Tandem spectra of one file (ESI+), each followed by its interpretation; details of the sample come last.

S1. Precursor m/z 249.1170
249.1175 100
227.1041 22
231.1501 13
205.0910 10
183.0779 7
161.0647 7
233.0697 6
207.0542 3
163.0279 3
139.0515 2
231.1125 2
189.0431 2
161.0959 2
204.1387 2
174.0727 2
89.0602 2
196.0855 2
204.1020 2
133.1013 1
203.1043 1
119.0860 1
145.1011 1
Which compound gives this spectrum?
Fragments with one fitting formula: 119.0860 C9H11+, 89.0602 C4H9O2+. Formula: undetermined. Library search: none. Elutes at 4.0 min.

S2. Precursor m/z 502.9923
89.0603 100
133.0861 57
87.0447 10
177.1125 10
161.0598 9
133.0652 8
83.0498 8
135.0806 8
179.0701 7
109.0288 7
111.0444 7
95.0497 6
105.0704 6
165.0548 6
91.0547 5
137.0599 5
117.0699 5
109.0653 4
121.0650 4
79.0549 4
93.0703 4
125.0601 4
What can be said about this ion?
Fragments with one fitting formula: 111.0444 C6H7O2+, 109.0288 C6H5O2+, 105.0704 C8H9+, 95.0497 C6H7O+, 91.0547 C7H7+, 89.0603 C4H9O2+, 87.0447 C4H7O2+, 83.0498 C5H7O+. Commonly read as 89.0603 (polyethylene glycol unit), though other structures fit. Formula: undetermined. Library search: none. Elutes at 4.0 min.

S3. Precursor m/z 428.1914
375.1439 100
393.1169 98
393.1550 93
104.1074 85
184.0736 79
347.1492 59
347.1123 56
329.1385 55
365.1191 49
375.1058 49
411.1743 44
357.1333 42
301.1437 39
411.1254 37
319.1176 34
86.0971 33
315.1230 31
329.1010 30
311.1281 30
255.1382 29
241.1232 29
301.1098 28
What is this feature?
Losses from the precursor: H2O + NH3 to 393.1550. Fragments with one fitting formula: 104.1074 C5H14NO+, 86.0971 C5H12N+. Commonly read as 104.1074 (choline), though other structures fit. Formula: undetermined. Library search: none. Elutes at 4.0 min.

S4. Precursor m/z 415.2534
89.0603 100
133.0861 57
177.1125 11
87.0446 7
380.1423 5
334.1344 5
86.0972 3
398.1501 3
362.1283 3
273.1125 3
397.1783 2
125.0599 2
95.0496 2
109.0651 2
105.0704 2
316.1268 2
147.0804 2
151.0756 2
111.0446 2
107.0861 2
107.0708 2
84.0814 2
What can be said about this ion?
Likely Nonaethylene glycol, OCCOCCOCCOCCOCCOCCOCCOCCOCCO (C18H38O10, [M+H]+). Class: Organooxygen compounds. Confidence 0.88. Elutes at 4.1 min.
Peak formulas, by exact mass: 177.1125 C8H17O4+ from *CCOCCOCCOCCO; 89.0603 C4H9O2+ from *CCOCCO; 87.0446 C4H7O2+
Ranked candidates for C18H38O10 [M+H]+: Nonaethylene glycol, OCCOCCOCCOCCOCCOCCOCCOCCOCCO: 0.88; none of these: 0.12

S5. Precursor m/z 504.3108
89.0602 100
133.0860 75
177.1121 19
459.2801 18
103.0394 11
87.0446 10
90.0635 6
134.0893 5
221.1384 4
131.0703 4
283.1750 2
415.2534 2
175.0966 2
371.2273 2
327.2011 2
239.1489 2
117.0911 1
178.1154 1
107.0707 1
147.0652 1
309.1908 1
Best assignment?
[M+H]+ of C22H46O12; best candidate, uncertain: undecaethylene glycol, OCCOCCOCCOCCOCCOCCOCCOCCOCCOCCOCCO. What was isolated is the M+1 isotope of that ion. Confidence 0.66. Elutes at 4.1 min.

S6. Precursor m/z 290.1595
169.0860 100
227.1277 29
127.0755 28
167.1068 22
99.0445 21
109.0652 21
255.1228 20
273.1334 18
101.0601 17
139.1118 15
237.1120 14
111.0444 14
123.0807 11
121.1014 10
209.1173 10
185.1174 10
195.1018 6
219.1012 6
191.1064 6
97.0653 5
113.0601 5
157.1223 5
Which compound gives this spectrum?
Ion C13H24NO6+, likely [M+NH4]+ of C13H20O6; structure open. Confidence 0.90. Elutes at 4.1 min.
Peak formulas, by exact mass: 273.1334 C13H21O6+ (NH3 lost); 255.1228 C13H19O5+ (H2O + NH3 lost); 227.1277 C12H19O4+ (CH5NO2 lost); 209.1173 C12H17O3+ (CH7NO3 lost); 195.1018 C11H15O3+ (C2H9NO3 lost); 191.1064 C12H15O2+ (CH9NO4 lost); 185.1174 C10H17O3+; 169.0860 C9H13O3+; 167.1068 C10H15O2+; 157.1223 C9H17O2+; 139.1118 C9H15O+; 127.0755 C7H11O2+; 113.0601 C6H9O2+; 111.0444 C6H7O2+; 109.0652 C7H9O+; 101.0601 C5H9O2+; 99.0445 C5H7O2+; 97.0653 C6H9O+
Ranked candidates for C13H20O6 [M+NH4]+: 6,8-dioxotridecanedioic acid, O=C(O)CCCCC(=O)CC(=O)CCCCC(=O)O: 0.05; CCC1CC(=O)OC(C)CC(=O)OC(C)CC(=O)O1: 0.03; CC(C)(CC(=O)CC(=O)CC(C)(C)C(=O)O)C(=O)O (in silico): 0.03; none of these: 0.89

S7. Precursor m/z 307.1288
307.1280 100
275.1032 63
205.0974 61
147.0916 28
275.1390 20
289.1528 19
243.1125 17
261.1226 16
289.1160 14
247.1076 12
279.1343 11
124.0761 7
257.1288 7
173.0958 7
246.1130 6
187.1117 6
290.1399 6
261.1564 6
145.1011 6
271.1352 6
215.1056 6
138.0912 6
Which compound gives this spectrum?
Losses from the precursor: CO to 279.1343, CH4O to 275.1032. Fragments with one fitting formula: 124.0761 C7H10NO+. Formula: undetermined. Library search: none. Elutes at 4.3 min.

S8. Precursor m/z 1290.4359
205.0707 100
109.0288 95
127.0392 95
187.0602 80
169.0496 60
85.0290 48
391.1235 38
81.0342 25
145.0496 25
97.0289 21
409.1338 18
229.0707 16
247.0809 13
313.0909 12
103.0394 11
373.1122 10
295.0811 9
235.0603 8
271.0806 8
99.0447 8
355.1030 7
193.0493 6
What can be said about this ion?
Fragments with one fitting formula: 127.0392 C6H7O3+, 109.0288 C6H5O2+, 103.0394 C4H7O3+, 99.0447 C5H7O2+, 97.0289 C5H5O2+, 85.0290 C4H5O2+, 81.0342 C5H5O+. Formula: undetermined. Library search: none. Elutes at 4.4 min.

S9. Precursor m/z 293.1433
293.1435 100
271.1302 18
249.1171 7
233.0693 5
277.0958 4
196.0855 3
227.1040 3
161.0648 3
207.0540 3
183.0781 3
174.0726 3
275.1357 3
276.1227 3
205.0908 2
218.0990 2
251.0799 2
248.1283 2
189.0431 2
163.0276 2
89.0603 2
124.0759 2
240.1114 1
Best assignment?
Likely calcium adduct ion: CaC15H25O3+. Confidence 0.55. Elutes at 4.4 min.

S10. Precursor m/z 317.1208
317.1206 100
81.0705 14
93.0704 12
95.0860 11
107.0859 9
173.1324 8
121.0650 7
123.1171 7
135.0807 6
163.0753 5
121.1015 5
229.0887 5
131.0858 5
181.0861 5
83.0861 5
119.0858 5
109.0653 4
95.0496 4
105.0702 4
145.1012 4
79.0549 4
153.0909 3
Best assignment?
Fragments with one fitting formula: 131.0858 C10H11+, 123.1171 C9H15+, 121.0650 C8H9O+, 119.0858 C9H11+, 109.0653 C7H9O+, 107.0859 C8H11+, 105.0702 C8H9+, 95.0860 C7H11+, 95.0496 C6H7O+, 93.0704 C7H9+, 83.0861 C6H11+, 81.0705 C6H9+, 79.0549 C6H7+. Tentative formulas, best first: C12H22NaO8+ (81% of fragment height); C18H21O3S+ (81% of fragment height). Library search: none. Elutes at 4.4 min.

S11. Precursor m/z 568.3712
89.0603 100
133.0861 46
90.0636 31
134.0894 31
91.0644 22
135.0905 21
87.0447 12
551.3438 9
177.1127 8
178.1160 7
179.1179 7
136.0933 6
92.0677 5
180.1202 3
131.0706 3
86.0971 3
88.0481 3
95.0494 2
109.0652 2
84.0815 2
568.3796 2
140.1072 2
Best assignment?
Best ion formula, uncertain: C27H54NO11+. The call may need more than this one scan. Confidence 0.58. Elutes at 4.4 min.
Peak formulas, by exact mass: 551.3438 C27H51O11+ (NH3 lost); 177.1127 C8H17O4+; 89.0603 C4H9O2+; 87.0447 C4H7O2+

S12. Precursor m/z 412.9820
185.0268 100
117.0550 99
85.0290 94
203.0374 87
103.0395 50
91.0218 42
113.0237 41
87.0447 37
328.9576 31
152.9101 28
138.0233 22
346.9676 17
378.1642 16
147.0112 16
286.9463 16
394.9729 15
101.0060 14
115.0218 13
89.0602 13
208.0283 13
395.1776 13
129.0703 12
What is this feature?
Reads as metal adduct ion. Confidence 0.55. Elutes at 4.4 min.

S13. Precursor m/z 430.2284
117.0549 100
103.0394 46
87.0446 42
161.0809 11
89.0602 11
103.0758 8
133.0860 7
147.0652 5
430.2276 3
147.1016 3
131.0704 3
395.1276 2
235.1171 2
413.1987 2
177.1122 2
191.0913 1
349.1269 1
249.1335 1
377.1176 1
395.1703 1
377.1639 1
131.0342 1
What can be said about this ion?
Likely COC(=O)COCCOCCOCCOCCOCCOCCOCC(=O)O (C17H32O11, [M+NH4]+). Confidence 0.74. Elutes at 4.4 min.
Peak formulas, by exact mass: 430.2276 precursor; 161.0809 C7H13O4+ from *CCOCCOCC(=O)OC; 147.0652 C6H11O4+; 117.0549 C5H9O3+ from *CCOCC(=O)OC; 103.0758 C5H11O2+; 103.0394 C4H7O3+; 89.0602 C4H9O2+; 87.0446 C4H7O2+
Ranked candidates for C17H32O11 [M+NH4]+: COC(=O)COCCOCCOCCOCCOCCOCCOCC(=O)O: 0.74; none of these: 0.26

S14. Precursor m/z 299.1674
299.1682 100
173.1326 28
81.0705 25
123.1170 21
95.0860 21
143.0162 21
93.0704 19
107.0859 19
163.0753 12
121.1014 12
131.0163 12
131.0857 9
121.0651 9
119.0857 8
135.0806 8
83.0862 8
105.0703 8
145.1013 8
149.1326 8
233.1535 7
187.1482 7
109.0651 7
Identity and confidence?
Best ion formula, uncertain: C16H27O3S+. Confidence 0.75. Elutes at 4.5 min.
Peak formulas, by exact mass: 299.1682 precursor; 233.1535 C15H21O2+ (CH6OS lost); 187.1482 C14H19+; 173.1326 C13H17+; 163.0753 C10H11O2+; 149.1326 C11H17+; 143.0162 C6H7O2S+; 131.0857 C10H11+; 131.0163 C5H7O2S+; 123.1170 C9H15+; 121.0651 C8H9O+; 119.0857 C9H11+; 109.0651 C7H9O+; 107.0859 C8H11+; 105.0703 C8H9+; 95.0860 C7H11+; 93.0704 C7H9+; 83.0862 C6H11+; 81.0705 C6H9+

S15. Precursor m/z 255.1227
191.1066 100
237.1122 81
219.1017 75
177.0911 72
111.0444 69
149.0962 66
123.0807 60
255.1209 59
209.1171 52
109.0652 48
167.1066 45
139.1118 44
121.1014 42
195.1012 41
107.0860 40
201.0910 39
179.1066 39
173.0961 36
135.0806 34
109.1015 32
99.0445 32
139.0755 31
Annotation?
Losses from the precursor: H2O to 237.1122, 2 H2O to 219.1017, CH2O2 to 209.1171, CH2O2 + H2O to 191.1066. Fragments with one fitting formula: 149.0962 C10H13O+, 139.1118 C9H15O+, 111.0444 C6H7O2+, 109.1015 C8H13+, 109.0652 C7H9O+, 107.0860 C8H11+, 99.0445 C5H7O2+. Formula: undetermined. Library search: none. Elutes at 4.5 min.

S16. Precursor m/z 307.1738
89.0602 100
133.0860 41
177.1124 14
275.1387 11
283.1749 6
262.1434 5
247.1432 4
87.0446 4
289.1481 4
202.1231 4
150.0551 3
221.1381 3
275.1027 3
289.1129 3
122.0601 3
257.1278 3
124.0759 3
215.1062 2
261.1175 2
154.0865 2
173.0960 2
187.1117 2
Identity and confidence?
Fragments with one fitting formula: 89.0602 C4H9O2+. Commonly read as 89.0602 (polyethylene glycol unit), though other structures fit. Formula: undetermined. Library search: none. Elutes at 4.5 min.

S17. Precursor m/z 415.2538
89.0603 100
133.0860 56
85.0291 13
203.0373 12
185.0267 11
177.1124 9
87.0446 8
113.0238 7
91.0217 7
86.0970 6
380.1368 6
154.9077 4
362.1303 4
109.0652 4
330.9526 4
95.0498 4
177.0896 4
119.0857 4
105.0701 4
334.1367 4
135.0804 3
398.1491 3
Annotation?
Likely Nonaethylene glycol, OCCOCCOCCOCCOCCOCCOCCOCCOCCO (C18H38O10, [M+H]+). Confidence 0.83. Elutes at 4.5 min.
Peak formulas, by exact mass: 177.1124 C8H17O4+ from *CCOCCOCCOCCO; 113.0238 C5H5O3+; 89.0603 C4H9O2+ from *CCOCCO; 87.0446 C4H7O2+; 85.0291 C4H5O2+
Ranked candidates for C18H38O10 [M+H]+: Nonaethylene glycol, OCCOCCOCCOCCOCCOCCOCCOCCOCCO: 0.83; OCCOCCOCCOCCOCCOCC(O)CCC(CO)(CO)CO: 0.03; none of these: 0.14

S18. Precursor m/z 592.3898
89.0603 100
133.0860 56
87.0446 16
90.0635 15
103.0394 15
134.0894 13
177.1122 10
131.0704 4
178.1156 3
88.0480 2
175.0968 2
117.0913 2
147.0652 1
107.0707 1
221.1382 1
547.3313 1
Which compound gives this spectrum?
Ion C26H58NO13+, likely [M+NH4]+ of C26H54O13; structure open. Class: Organooxygen compounds. Confidence 0.76. Elutes at 4.6 min.
Peak formulas, by exact mass: 177.1122 C8H17O4+; 131.0704 C6H11O3+; 103.0394 C4H7O3+; 89.0603 C4H9O2+; 87.0446 C4H7O2+
Ranked candidates for C26H54O13 [M+NH4]+: CCOCCOCCOCCOCCOCCOCCOCCOCCOCCOCCOCCOCCO: 0.43; OCCOCCOCCOCCOCCOCCCCOCCOCCOCCOCCOCCOCCO: 0.05; none of these: 0.52

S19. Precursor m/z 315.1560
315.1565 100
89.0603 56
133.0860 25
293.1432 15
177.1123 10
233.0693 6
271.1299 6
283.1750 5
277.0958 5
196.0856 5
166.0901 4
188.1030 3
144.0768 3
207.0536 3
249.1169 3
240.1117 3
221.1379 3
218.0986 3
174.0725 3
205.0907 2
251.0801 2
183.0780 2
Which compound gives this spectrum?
Fragments with one fitting formula: 144.0768 C5H10N3O2+, 89.0603 C4H9O2+. Commonly read as 89.0603 (polyethylene glycol unit), though other structures fit. Formula: undetermined. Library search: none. Elutes at 4.6 min.

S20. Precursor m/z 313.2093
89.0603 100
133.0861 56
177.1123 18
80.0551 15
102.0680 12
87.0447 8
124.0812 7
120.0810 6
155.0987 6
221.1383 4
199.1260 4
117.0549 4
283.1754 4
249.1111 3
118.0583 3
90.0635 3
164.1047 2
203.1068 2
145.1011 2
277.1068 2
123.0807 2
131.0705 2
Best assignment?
Fragments with one fitting formula: 89.0603 C4H9O2+, 87.0447 C4H7O2+. Commonly read as 89.0603 (polyethylene glycol unit), though other structures fit. Formula: undetermined. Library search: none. Elutes at 4.6 min.

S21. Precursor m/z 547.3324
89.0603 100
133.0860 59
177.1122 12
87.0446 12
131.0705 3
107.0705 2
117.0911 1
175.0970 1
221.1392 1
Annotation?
Likely dodecaethylene glycol, OCCOCCOCCOCCOCCOCCOCCOCCOCCOCCOCCOCCO (C24H50O13, [M+H]+). Class: Organooxygen compounds. Confidence 0.84. Elutes at 4.6 min.
Peak formulas, by exact mass: 177.1122 C8H17O4+ from *CCOCCOCCOCCO; 89.0603 C4H9O2+ from *CCOCCO; 87.0446 C4H7O2+
Ranked candidates for C24H50O13 [M+H]+: dodecaethylene glycol, OCCOCCOCCOCCOCCOCCOCCOCCOCCOCCOCCOCCO: 0.84; none of these: 0.16

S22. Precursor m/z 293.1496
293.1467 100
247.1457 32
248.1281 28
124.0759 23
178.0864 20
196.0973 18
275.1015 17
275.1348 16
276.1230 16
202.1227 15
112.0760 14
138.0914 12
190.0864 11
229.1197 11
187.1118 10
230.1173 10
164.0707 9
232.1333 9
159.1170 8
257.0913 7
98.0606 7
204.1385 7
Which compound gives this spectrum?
Losses from the precursor: CH3NO to 248.1281, CH2O2 to 247.1457. Fragments with one fitting formula: 159.1170 C12H15+, 138.0914 C8H12NO+, 124.0759 C7H10NO+, 112.0760 C6H10NO+, 98.0606 C5H8NO+. Formula: undetermined. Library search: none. Elutes at 4.6 min.

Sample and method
Source given for the study: environmental samples
Acquired on: Q Exactive
Run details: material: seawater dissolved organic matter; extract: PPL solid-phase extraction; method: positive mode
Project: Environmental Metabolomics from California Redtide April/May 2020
